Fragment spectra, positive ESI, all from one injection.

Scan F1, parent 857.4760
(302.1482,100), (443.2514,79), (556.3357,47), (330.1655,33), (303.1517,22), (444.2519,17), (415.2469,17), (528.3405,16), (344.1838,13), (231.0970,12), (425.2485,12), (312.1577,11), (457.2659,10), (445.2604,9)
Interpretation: Tentative composition C42H65N8O11+. RT 4.3 min.
Peak assignments: 302.1482 C16H20N3O3+ | 312.1577 C19H22NO3+

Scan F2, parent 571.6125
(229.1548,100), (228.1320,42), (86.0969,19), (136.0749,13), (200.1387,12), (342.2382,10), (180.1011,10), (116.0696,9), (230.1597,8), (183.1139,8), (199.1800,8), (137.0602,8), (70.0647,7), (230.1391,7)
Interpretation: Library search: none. No confident formula. Low-mass fragments fit 116.0696 C5H10NO2+, 86.0969 C5H12N+, 70.0647 C4H8N+. Commonly read as 86.0969 (leucine or isoleucine immonium), though other structures fit. RT 4.0 min.

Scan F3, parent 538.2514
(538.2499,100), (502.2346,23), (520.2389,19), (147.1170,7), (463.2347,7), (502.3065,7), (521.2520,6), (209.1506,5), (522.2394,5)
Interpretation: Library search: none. No confident formula. Precursor loses H2O to 520.2389. Low-mass fragments fit 147.1170 C11H15+. RT 5.2 min.

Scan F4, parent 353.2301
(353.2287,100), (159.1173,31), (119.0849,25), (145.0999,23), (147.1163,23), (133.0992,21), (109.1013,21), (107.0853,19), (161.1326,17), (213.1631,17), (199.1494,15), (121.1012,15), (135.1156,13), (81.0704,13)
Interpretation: Tentative composition C18H34NaO5+. RT 4.9 min.
Peak assignments: 81.0704 C6H9+ | 107.0853 C8H11+ | 109.1013 C8H13+ | 119.0849 C9H11+ | 121.1012 C9H13+ | 135.1156 C10H15+ | 145.0999 C11H13+ | 147.1163 C11H15+ | 213.1631 C16H21+ | 353.2287 C18H34NaO5+ precursor

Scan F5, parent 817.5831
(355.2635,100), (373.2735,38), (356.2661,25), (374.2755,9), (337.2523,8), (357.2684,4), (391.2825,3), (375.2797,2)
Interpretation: Ion formula C48H81O10+; adduct and structure open. RT 4.8 min.

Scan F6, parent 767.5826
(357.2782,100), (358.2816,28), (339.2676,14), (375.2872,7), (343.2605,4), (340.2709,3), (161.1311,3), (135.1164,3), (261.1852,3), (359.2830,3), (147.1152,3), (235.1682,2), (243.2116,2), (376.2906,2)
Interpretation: [M+H]+ of C48H78O7; a weak lead is CC(CCC(=O)OC1CCC2(C)C(CCC3C2CC(O)C2(C)C(C(C)CCC(=O)O)CCC32)C1)C1CCC2C3CCC4CC(O)CCC4(C)C3CC(O)C12C or something close to it. Likely class: Steroids and steroid derivatives. RT 5.8 min.
Peak assignments: 339.2676 C24H35O+ | 357.2782 C24H37O2+ | 375.2872 C24H39O3+
Chance of each structure for C48H78O7 [M+H]+: CC(CCC(=O)OC1CCC2(C)C(C1)CC(O)C1C2CCC2(C)C(C(C)CCC(=O)O)CCC12)C1CCC2C3C(O)CC4CC(O)CCC4(C)C3CCC12C 12% | CC(CCC(=O)OC1CCC2(C)C(CCC3C2CC(O)C2(C)C(C(C)CCC(=O)O)CCC32)C1)C1CCC2C3CCC4CC(O)CCC4(C)C3CC(O)C12C 8% | CC(CCC(=O)O)C1CCC2C3C(O)CC4CC(OC(=O)CCC(C)C5CCC6C7CCC8CC(O)CCC8(C)C7CC(O)C56C)CCC4(C)C3CCC12C 3% | CC(CCC(=O)OC1CCC2(C)C(C1)CC(O)C1C2CCC2(C)C(C(C)CCC(=O)O)CCC12)C1CCC2C3CC(O)C4CC(O)CCC4(C)C3CCC12C 3% | CC(CCC(=O)OC1CC2CC(O)CCC2(C)C2CCC3(C)C(C(C)CCC(=O)O)CCC3C12)C1CCC2C3C(O)CC4CC(O)CCC4(C)C3CCC12C 3% | other 71%

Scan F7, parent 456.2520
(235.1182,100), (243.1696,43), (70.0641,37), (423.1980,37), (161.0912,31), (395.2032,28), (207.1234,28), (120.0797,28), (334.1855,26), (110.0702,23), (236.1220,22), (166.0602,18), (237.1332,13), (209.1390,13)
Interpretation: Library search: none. Tentative formulas, best first: C22H38N3O5S+ (81% of fragment height). Low-mass fragments fit 120.0797 C8H10N+, 110.0702 C5H8N3+, 70.0641 C4H8N+. Commonly read as 120.0797 (phenylalanine immonium), 110.0702 (histidine immonium), 70.0641 (proline immonium), though other structures fit. RT 4.0 min.

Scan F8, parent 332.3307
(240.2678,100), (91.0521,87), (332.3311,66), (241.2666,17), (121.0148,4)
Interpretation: Ion formula C23H42N+; adduct and structure open. This scan alone may not settle the call. RT 7.1 min.

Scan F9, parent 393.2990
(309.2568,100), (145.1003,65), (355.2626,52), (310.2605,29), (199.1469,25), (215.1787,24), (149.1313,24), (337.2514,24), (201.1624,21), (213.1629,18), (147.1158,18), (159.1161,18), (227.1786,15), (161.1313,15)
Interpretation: [M+H]+ of C24H40O4; a weak lead is Deoxycholic acid, CC(CCC(=O)O)C1CCC2C3CCC4CC(O)CCC4(C)C3CC(O)C12C or something close to it. Likely class: Steroids and steroid derivatives. RT 5.8 min.
Peak assignments: 145.1003 C11H13+ | 147.1158 C11H15+ | 149.1313 C11H17+ | 159.1161 C12H15+ | 161.1313 C12H17+ | 199.1469 C15H19+ | 201.1624 C15H21+ | 213.1629 C16H21+ | 215.1787 C16H23+ | 309.2568 C23H33+ loss of CH8O4
Chance of each structure for C24H40O4 [M+H]+: Deoxycholic acid, CC(CCC(=O)O)C1CCC2C3CCC4CC(O)CCC4(C)C3CC(O)C12C 14% | Isodeoxycholic acid, CC(CCC(=O)O)C1CCC2C3C(O)CC4CCCCC4(C)C3CC(O)C12C 4% | other 82%

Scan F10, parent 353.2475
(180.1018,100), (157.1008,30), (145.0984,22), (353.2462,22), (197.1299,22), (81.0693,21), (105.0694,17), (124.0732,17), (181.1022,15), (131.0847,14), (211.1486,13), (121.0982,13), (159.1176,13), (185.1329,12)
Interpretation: Ion formula C24H33O2+; adduct and structure open. This scan alone may not settle the call. Much of the strong signal is not assigned to this ion. RT 4.6 min.

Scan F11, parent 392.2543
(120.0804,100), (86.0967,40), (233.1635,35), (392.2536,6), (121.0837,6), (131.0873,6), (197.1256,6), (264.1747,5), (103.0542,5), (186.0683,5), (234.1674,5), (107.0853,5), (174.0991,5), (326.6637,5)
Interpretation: [M+H]+ of C21H33N3O4; a weak lead is Phe-Leu-Ile, CCC(C)C(NC(=O)C(CC(C)C)NC(=O)C(N)Cc1ccccc1)C(=O)O or something close to it. Likely class: Polypeptides. RT 4.0 min.
Peak assignments: 86.0967 C5H12N+ | 103.0542 C8H7+ | 107.0853 C8H11+ | 120.0804 C8H10N+ | 233.1635 C14H21N2O+ | 264.1747 C19H22N+ | 392.2536 C21H34N3O4+ precursor

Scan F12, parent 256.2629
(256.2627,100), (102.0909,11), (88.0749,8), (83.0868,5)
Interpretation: [M+H]+ of C16H33NO; a weak lead is Palmitamide, CCCCCCCCCCCCCCCC(N)=O or something close to it. Likely class: Fatty Acyls. RT 7.9 min.
Peak assignments: 88.0749 C4H10NO+ | 102.0909 C5H12NO+ | 256.2627 C16H34NO+ precursor
Chance of each structure for C16H33NO [M+H]+: Palmitamide, CCCCCCCCCCCCCCCC(N)=O 32% | other 68%

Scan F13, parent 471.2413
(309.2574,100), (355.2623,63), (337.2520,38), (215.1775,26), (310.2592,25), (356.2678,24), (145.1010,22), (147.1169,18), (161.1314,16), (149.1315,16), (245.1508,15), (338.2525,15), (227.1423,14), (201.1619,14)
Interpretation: Likely formula C24H38O7S ([M+H]+, ion C24H39O7S+). Likely class: Steroids and steroid derivatives. RT 5.1 min.
Peak assignments: 145.1010 C11H13+ | 147.1169 C11H15+ | 149.1315 C11H17+ | 161.1314 C12H17+ | 201.1619 C15H21+ | 215.1775 C16H23+ | 227.1423 C16H19O+ | 245.1508 C16H21O2+ | 337.2520 C21H37OS+ | 355.2623 C21H39O2S+
Chance of each structure for C24H38O7S [M+H]+: CC(CCC(=O)O)C1CCC2C3CCC4CC(OS(=O)(=O)O)CCC4(C)C3CC(=O)C12C (in silico) 13% | other 87%

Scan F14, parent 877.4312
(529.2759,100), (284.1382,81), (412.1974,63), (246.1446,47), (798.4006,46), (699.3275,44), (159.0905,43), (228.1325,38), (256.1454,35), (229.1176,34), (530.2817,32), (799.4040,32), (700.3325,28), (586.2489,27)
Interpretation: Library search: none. No confident formula. Low-mass fragments fit 159.0905 C10H11N2+. Commonly read as 159.0905 (tryptophan immonium), though other structures fit. RT 4.3 min.

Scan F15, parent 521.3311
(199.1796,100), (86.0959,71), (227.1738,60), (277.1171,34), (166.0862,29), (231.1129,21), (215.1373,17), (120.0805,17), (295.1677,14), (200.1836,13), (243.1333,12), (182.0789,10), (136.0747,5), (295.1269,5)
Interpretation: Likely formula C27H44N4O6 ([M+H]+, ion C27H45N4O6+). This scan alone may not settle the call. RT 3.8 min.
Peak assignments: 86.0959 C5H12N+ | 120.0805 C8H10N+ | 136.0747 C8H10NO+ | 166.0862 C9H12NO2+ | 182.0789 C7H10N4O2+• | 199.1796 C11H23N2O+ | 215.1373 C10H19N2O3+ | 227.1738 C12H23N2O2+ | 231.1129 C13H15N2O2+ | 243.1333 C11H19N2O4+ | 277.1171 C14H17N2O4+ | 295.1269 C14H19N2O5+

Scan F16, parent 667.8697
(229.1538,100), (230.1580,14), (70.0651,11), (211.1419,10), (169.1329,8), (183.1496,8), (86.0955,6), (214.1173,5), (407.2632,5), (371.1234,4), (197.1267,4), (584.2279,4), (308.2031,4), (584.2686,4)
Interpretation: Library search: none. No confident formula. Low-mass fragments fit 169.1329 C9H17N2O+, 86.0955 C5H12N+, 70.0651 C4H8N+. RT 4.3 min.

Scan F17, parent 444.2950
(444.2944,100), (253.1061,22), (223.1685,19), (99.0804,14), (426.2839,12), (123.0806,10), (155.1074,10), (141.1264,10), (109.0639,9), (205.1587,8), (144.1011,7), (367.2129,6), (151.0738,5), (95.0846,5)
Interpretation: Tentative composition C23H42NO7+. RT 4.3 min.
Peak assignments: 95.0846 C7H11+ | 99.0804 C6H11O+ | 109.0639 C7H9O+ | 123.0806 C8H11O+ | 141.1264 C9H17O+ | 144.1011 C7H14NO2+ | 151.0738 C9H11O2+ | 205.1587 C14H21O+ | 223.1685 C14H23O2+ | 426.2839 C23H40NO6+ loss of H2O | 444.2944 C23H42NO7+ precursor

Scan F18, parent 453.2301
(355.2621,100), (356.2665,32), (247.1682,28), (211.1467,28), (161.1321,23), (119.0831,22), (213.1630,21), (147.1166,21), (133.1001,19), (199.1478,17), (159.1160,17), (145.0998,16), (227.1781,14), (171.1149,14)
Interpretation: Tentative composition C24H37O6S+. Likely class: Steroids and steroid derivatives. RT 4.7 min.
Peak assignments: 133.1001 C10H13+ | 145.0998 C11H13+ | 147.1166 C11H15+ | 159.1160 C12H15+ | 161.1321 C12H17+ | 171.1149 C13H15+ | 199.1478 C15H19+ | 211.1467 C16H19+ | 213.1630 C16H21+ | 227.1781 C17H23+ | 247.1682 C16H23O2+ | 355.2621 C24H35O2+ loss of H2O4S

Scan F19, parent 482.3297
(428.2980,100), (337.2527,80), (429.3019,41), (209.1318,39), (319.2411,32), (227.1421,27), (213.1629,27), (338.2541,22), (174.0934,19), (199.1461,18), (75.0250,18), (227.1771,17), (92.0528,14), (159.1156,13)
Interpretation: Tentatively CSCCNC(=O)CCC(C)C1CCC2C3C(O)CC4CC(O)CCC4(C)C3CC(O)C12C (C27H47NO4S, [M+H]+). Likely class: Steroids and steroid derivatives. RT 5.6 min.
Peak assignments: 75.0250 C3H7S+ | 92.0528 C3H10NS+ | 159.1156 C12H15+ | 174.0934 C8H16NOS+ | 199.1461 C15H19+ | 209.1318 C16H17+ | 213.1629 C16H21+ | 227.1421 C16H19O+ | 227.1771 C17H23+ | 319.2411 C24H31+ | 428.2980 C27H42NOS+ loss of 3 H2O
Chance of each structure for C27H47NO4S [M+H]+: CSCCNC(=O)CCC(C)C1CCC2C3C(O)CC4CC(O)CCC4(C)C3CC(O)C12C 51% | CSCCNC(=O)CCC(C)C1CCC2C3C(O)C(O)C4CC(O)CCC4(C)C3CCC12C 9% | other 40%

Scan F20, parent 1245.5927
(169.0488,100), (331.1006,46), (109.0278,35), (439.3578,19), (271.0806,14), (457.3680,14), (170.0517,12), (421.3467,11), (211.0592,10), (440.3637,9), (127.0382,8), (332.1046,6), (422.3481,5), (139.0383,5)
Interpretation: [M+H]+ of C60H92O27; a weak lead is Soyasaponin Ah, CC(=O)OCC1OC(OC2C(O)COC(OC3C(O)C(C)(C)CC4C5=CCC6C7(C)CCC(OC8OC(C(=O)O)C(O)C(O)C8OC8OCC(O)C(O)C8O)C(C)(CO)C7CCC6(C)C5(C)CCC43C)C2O)C(OC(C)=O)C(OC(C)=O)C1OC(C)=O or something close to it. Likely class: Prenol lipids. RT 5.2 min.
Peak assignments: 109.0278 C6H5O2+ | 127.0382 C6H7O3+ | 139.0383 C7H7O3+ | 169.0488 C8H9O4+ | 211.0592 C10H11O5+ | 271.0806 C12H15O7+ | 331.1006 C14H19O9+ | 421.3467 C30H45O+
Chance of each structure for C60H92O27 [M+H]+: Soyasaponin Ah, CC(=O)OCC1OC(OC2C(O)COC(OC3C(O)C(C)(C)CC4C5=CCC6C7(C)CCC(OC8OC(C(=O)O)C(O)C(O)C8OC8OCC(O)C(O)C8O)C(C)(CO)C7CCC6(C)C5(C)CCC43C)C2O)C(OC(C)=O)C(OC(C)=O)C1OC(C)=O 69% | other 31%

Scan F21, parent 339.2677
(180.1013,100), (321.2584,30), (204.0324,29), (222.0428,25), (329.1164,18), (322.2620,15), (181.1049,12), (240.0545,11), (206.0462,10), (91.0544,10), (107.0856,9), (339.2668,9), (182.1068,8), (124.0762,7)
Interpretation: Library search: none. No confident formula. Low-mass fragments fit 107.0856 C8H11+, 91.0544 C7H7+. RT 5.4 min.

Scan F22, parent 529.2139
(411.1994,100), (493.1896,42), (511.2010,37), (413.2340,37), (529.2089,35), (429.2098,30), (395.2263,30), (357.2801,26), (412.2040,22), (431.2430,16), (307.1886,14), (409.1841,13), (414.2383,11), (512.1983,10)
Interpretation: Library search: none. No confident formula. Precursor loses H2O to 511.2010, 2 H2O to 493.1896. RT 5.4 min.

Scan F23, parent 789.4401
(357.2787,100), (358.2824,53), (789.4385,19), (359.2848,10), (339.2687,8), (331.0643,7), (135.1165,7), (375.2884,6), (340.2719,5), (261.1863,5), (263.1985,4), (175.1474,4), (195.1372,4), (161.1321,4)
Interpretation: Tentative composition C41H66NaO13+. RT 5.6 min.
Peak assignments: 135.1165 C10H15+ | 175.1474 C13H19+ | 263.1985 C17H27O2+ | 331.0643 C13H15O10+ | 357.2787 C24H37O2+ | 375.2884 C24H39O3+ | 789.4385 C41H66NaO13+ precursor

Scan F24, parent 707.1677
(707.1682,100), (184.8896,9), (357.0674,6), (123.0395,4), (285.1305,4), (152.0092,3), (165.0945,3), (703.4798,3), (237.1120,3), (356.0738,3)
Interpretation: Reads as siloxane background ion. This scan alone may not settle the call. RT 9.6 min.

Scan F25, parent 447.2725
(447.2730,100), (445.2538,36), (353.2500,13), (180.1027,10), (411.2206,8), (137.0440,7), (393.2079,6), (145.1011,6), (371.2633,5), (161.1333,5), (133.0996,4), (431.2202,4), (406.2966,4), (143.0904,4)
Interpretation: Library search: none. No confident formula. Low-mass fragments fit 145.1011 C11H13+, 133.0996 C10H13+. RT 4.7 min.

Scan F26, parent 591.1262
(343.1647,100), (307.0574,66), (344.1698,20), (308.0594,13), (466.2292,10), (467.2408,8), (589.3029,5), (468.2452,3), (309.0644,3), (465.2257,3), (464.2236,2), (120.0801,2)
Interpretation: Ion formula C32H24NaO10+; adduct and structure open. This scan alone may not settle the call. Much of the strong signal is not assigned to this ion. RT 4.2 min.

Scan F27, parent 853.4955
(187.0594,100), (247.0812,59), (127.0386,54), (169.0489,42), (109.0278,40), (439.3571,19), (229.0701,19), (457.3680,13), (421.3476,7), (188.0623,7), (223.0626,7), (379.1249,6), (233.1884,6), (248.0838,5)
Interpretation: Likely formula C45H72O15 ([M+H]+, ion C45H73O15+). RT 5.9 min.
Peak assignments: 109.0278 C6H5O2+ | 127.0386 C6H7O3+ | 169.0489 C8H9O4+ | 187.0594 C8H11O5+ | 229.0701 C10H13O6+ | 233.1884 C16H25O+ | 247.0812 C10H15O7+ | 421.3476 C23H49O6+ | 439.3571 C30H47O2+

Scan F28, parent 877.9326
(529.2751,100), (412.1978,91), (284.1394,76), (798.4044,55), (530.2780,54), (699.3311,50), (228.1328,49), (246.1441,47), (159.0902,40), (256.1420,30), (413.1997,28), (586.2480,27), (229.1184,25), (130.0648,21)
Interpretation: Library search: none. No confident formula. Low-mass fragments fit 159.0902 C10H11N2+, 130.0648 C9H8N+. Commonly read as 159.0902 (tryptophan immonium), 130.0648 (indole methylene), though other structures fit. RT 4.3 min.

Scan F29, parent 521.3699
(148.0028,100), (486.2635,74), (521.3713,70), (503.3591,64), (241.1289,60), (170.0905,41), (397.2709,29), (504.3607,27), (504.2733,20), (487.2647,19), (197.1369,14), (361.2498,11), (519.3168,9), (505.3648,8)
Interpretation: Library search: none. No confident formula. Precursor loses H2O to 503.3591. RT 5.2 min.

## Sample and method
Source: Acinonyx jubatus
Mass spectrometer: maXis
Material: feces
Health: unhealthy
Method: C18 positive ESI maXis
Treatment: original diet (Special Beef)
Project: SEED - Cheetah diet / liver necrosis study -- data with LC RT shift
